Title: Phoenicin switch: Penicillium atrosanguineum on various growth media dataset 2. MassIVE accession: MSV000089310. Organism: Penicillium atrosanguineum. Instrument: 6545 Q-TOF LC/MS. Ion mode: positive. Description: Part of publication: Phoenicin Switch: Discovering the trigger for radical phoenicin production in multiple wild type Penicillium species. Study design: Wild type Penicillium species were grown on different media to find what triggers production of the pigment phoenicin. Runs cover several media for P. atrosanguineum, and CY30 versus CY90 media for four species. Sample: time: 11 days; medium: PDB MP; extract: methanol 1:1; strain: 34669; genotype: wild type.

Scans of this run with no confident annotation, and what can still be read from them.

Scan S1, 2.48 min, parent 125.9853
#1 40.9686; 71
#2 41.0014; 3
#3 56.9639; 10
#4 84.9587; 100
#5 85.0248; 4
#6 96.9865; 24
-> Reads as inorganic or metal-containing ion.

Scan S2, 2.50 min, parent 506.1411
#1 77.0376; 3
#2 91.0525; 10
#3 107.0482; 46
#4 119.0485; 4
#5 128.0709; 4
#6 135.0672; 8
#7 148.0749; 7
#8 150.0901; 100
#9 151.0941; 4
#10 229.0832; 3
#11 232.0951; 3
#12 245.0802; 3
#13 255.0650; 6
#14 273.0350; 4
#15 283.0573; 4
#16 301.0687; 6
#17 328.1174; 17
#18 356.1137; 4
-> Tentative formulas, best first: C22H24N3O11+, score 0.11; C27H24NO9+, score 0.10. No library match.

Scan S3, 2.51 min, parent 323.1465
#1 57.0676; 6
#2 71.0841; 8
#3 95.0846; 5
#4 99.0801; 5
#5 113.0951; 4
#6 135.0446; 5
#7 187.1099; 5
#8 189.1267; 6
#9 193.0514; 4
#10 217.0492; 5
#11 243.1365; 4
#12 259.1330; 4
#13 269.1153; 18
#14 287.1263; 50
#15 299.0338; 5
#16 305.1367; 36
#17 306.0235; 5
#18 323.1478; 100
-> Best ion formula, uncertain: C17H23O6+. This scan alone may not settle the call.
Peak formulas, by exact mass: 71.0841: C5H11+; 95.0846: C7H11+; 99.0801: C6H11O+; 113.0951: C7H13O+; 135.0446: C8H7O2+; 187.1099: C13H15O+; 189.1267: C13H17O+; 243.1365: C16H19O2+ (CH4O4 lost); 259.1330: C16H19O3+ (CH2O2 + H2O lost); 269.1153: C17H17O3+ (3 H2O lost); 287.1263: C17H19O4+ (2 H2O lost); 305.1367: C17H21O5+ (H2O lost); 323.1478: C17H23O6+ precursor

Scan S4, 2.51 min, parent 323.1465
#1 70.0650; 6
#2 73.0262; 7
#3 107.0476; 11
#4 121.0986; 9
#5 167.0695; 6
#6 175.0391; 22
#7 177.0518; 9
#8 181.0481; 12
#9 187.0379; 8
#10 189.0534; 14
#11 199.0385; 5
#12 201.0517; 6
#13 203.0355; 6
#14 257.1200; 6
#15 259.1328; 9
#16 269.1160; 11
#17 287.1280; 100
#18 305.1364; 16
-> Likely formula C17H22O6 ([M+H]+, ion C17H23O6+).
Peak formulas, by exact mass: 107.0476: C7H7O+; 167.0695: C9H11O3+; 175.0391: C10H7O3+; 181.0481: C9H9O4+; 189.0534: C11H9O3+; 259.1328: C16H19O3+ (CH2O2 + H2O lost); 269.1160: C17H17O3+ (3 H2O lost); 287.1280: C17H19O4+ (2 H2O lost); 305.1364: C17H21O5+ (H2O lost)

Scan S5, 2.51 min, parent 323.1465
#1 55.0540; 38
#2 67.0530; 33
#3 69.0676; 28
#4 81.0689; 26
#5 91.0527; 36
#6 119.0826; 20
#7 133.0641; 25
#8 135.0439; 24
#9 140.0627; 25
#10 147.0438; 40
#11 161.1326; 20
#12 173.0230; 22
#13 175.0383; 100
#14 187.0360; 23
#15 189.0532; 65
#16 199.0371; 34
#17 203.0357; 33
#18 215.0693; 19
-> Low-mass fragments fit 55.0540 C4H7+. Formula: undetermined. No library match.

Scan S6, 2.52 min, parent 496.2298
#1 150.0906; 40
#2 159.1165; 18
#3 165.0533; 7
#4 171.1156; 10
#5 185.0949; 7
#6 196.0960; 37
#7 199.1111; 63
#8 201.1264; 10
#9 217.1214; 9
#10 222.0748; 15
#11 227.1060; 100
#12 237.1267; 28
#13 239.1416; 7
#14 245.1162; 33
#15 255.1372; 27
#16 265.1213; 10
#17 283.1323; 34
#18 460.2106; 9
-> Best ion formula, uncertain: C28H34NO7+. Another ion of the same compound would help confirm this.
Peak formulas, by exact mass: 150.0906: C9H12NO+; 159.1165: C12H15+; 165.0533: C9H9O3+; 171.1156: C13H15+; 185.0949: C13H13O+; 196.0960: C10H14NO3+; 199.1111: C14H15O+; 201.1264: C14H17O+; 217.1214: C14H17O2+; 222.0748: C11H12NO4+; 227.1060: C15H15O2+; 237.1267: C17H17O+; 239.1416: C17H19O+; 245.1162: C15H17O3+; 255.1372: C17H19O2+; 265.1213: C18H17O2+; 283.1323: C18H19O3+; 460.2106: C28H30NO5+ (2 H2O lost)

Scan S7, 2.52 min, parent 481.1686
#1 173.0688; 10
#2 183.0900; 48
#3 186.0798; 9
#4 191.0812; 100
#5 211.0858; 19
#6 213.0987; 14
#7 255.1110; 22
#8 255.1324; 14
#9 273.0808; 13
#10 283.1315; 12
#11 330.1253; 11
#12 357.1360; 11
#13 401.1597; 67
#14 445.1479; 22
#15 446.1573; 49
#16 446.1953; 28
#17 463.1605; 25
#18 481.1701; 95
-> Likely formula C24H24N4O7 ([M+H]+, ion C24H25N4O7+).
Peak formulas, by exact mass: 173.0688: C10H9N2O+; 183.0900: C12H11N2+; 191.0812: C10H11N2O2+; 211.0858: C13H11N2O+; 255.1324: C12H19N2O4+; 273.0808: C9H13N4O6+; 283.1315: C18H19O3+; 445.1479: C24H21N4O5+ (2 H2O lost); 463.1605: C24H23N4O6+ (H2O lost); 481.1701: C24H25N4O7+ precursor
Possible structures for C24H24N4O7 [M+H]+ (probability): CC(O)c1nc2ccccc2c(=O)n1C(CC1(O)c2ccccc2N2C(=O)C(C)N(O)C21)C(=O)O (in silico): 0.10; none of these: 0.90

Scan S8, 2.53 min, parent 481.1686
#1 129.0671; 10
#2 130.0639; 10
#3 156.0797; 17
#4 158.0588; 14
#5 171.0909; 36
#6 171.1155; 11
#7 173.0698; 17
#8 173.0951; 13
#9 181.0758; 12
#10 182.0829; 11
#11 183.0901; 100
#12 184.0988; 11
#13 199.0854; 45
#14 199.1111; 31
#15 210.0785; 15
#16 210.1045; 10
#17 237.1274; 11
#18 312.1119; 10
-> Likely formula C24H24N4O7 ([M+H]+, ion C24H25N4O7+). This scan alone may not settle the call.
Peak formulas, by exact mass: 129.0671: C5H9N2O2+; 130.0639: C9H8N+; 156.0797: C11H10N+; 158.0588: C10H8NO+; 171.0909: C11H11N2+; 171.1155: C13H15+; 173.0698: C10H9N2O+; 173.0951: C12H13O+; 181.0758: C12H9N2+; 183.0901: C12H11N2+; 199.0854: C12H11N2O+; 199.1111: C14H15O+; 237.1274: C17H17O+; 312.1119: C20H14N3O+

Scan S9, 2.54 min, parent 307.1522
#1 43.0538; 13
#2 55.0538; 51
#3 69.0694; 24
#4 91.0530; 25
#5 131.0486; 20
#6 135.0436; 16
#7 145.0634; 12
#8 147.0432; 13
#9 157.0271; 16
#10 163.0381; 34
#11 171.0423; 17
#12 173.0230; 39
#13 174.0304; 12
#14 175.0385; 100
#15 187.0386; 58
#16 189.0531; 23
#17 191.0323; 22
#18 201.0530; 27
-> Likely formula C17H22O5 ([M+H]+, ion C17H23O5+). This scan alone may not settle the call.
Peak formulas, by exact mass: 43.0538: C3H7+; 55.0538: C4H7+; 69.0694: C5H9+; 91.0530: C7H7+; 131.0486: C9H7O+; 135.0436: C8H7O2+; 145.0634: C10H9O+; 147.0432: C9H7O2+; 163.0381: C9H7O3+; 175.0385: C10H7O3+; 189.0531: C11H9O3+; 191.0323: C10H7O4+
Possible structures for C17H22O5 [M+H]+ (probability): CCCCCCCC1CC2=CC(=O)C(C(=O)O)=C(O)C2=CO1: 0.14; none of these: 0.86

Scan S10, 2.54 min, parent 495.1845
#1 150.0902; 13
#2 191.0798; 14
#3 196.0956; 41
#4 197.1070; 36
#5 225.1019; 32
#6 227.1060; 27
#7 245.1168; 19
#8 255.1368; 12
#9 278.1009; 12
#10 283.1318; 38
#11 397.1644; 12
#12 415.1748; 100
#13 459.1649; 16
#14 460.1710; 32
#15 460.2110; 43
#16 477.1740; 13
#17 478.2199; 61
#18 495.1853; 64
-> Likely formula C25H26N4O7 ([M+H]+, ion C25H27N4O7+).
Peak formulas, by exact mass: 150.0902: C9H12NO+; 191.0798: C10H11N2O2+; 196.0956: C10H14NO3+; 197.1070: C13H13N2+; 225.1019: C14H13N2O+; 227.1060: C15H15O2+; 245.1168: C15H17O3+; 255.1368: C17H19O2+; 278.1009: C14H16NO5+; 283.1318: C18H19O3+; 459.1649: C25H23N4O5+ (2 H2O lost); 477.1740: C25H25N4O6+ (H2O lost); 495.1853: C25H27N4O7+ precursor

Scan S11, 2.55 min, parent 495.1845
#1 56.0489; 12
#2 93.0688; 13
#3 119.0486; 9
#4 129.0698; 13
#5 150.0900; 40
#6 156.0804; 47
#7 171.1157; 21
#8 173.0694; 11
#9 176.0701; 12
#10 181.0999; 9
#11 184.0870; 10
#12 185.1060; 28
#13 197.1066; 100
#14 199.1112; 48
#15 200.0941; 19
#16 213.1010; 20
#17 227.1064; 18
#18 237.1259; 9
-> Best ion formula, uncertain: C25H27N4O7+.
Peak formulas, by exact mass: 56.0489: C3H6N+; 93.0688: C7H9+; 119.0486: C8H7O+; 129.0698: C10H9+; 150.0900: C9H12NO+; 156.0804: C11H10N+; 171.1157: C13H15+; 173.0694: C10H9N2O+; 176.0701: C10H10NO2+; 181.0999: C14H13+; 184.0870: C11H10N3+; 185.1060: C12H13N2+; 197.1066: C13H13N2+; 199.1112: C14H15O+; 213.1010: C13H13N2O+; 227.1064: C15H15O2+; 237.1259: C17H17O+

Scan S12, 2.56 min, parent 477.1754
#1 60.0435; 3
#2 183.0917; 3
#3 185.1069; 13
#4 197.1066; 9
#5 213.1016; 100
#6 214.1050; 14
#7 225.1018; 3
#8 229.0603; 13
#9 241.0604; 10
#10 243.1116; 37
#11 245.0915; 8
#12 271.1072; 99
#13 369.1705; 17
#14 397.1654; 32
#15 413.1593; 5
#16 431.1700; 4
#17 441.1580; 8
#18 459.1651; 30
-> Likely formula C25H24N4O6 ([M+H]+, ion C25H25N4O6+). This scan alone may not settle the call.
Peak formulas, by exact mass: 185.1069: C12H13N2+; 197.1066: C13H13N2+; 213.1016: C13H13N2O+; 229.0603: C12H9N2O3+; 241.0604: C13H9N2O3+; 243.1116: C14H15N2O2+; 245.0915: C13H13N2O3+; 271.1072: C15H15N2O3+; 413.1593: C24H21N4O3+ (CH2O2 + H2O lost); 431.1700: C24H23N4O4+ (CH2O2 lost); 441.1580: C25H21N4O4+ (2 H2O lost); 459.1651: C25H23N4O5+ (H2O lost)
Possible structures for C25H24N4O6 [M+H]+ (probability): CC(=O)c1nc2ccccc2c(=O)n1C(CC1(O)c2ccccc2N2C(=O)C(C)(C)NC21)C(=O)O: 0.13; none of these: 0.87

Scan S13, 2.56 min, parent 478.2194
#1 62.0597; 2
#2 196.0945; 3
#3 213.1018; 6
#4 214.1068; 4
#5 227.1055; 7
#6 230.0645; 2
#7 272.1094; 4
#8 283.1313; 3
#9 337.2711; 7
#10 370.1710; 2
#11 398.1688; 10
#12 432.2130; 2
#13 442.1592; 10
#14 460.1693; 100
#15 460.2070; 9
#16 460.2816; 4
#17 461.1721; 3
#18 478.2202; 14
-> Best ion formula, uncertain: C28H32NO6+. This scan alone may not settle the call. Some main peaks are unassigned, so the spectrum may be mixed.

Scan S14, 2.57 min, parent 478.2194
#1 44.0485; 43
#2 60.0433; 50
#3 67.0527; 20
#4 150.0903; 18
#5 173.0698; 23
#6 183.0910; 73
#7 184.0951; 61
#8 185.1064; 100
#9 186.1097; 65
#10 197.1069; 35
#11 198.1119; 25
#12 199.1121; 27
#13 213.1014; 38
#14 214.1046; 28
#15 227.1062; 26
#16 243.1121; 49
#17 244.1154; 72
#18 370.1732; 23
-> Likely formula C28H31NO6 ([M+H]+, ion C28H32NO6+). This scan alone may not settle the call.
Peak formulas, by exact mass: 44.0485: C2H6N+; 60.0433: C2H6NO+; 67.0527: C5H7+; 150.0903: C9H12NO+; 184.0951: C9H14NO3+; 198.1119: C10H16NO3+; 199.1121: C14H15O+; 214.1046: C10H16NO4+; 227.1062: C15H15O2+; 244.1154: C11H18NO5+

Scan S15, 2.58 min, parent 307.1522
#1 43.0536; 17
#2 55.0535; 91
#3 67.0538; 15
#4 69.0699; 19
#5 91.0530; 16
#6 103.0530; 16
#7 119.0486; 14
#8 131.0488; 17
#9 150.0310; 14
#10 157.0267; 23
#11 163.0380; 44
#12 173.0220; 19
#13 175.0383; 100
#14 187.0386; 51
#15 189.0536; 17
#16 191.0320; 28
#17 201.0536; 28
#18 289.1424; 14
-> Likely formula C17H22O5 ([M+H]+, ion C17H23O5+). This scan alone may not settle the call.
Peak formulas, by exact mass: 43.0536: C3H7+; 55.0535: C4H7+; 67.0538: C5H7+; 69.0699: C5H9+; 91.0530: C7H7+; 103.0530: C8H7+; 119.0486: C8H7O+; 131.0488: C9H7O+; 163.0380: C9H7O3+; 175.0383: C10H7O3+; 189.0536: C11H9O3+; 191.0320: C10H7O4+; 289.1424: C17H21O4+ (H2O lost)
Possible structures for C17H22O5 [M+H]+ (probability): CCCCCCCC1CC2=CC(=O)C(C(=O)O)=C(O)C2=CO1: 0.14; none of these: 0.86
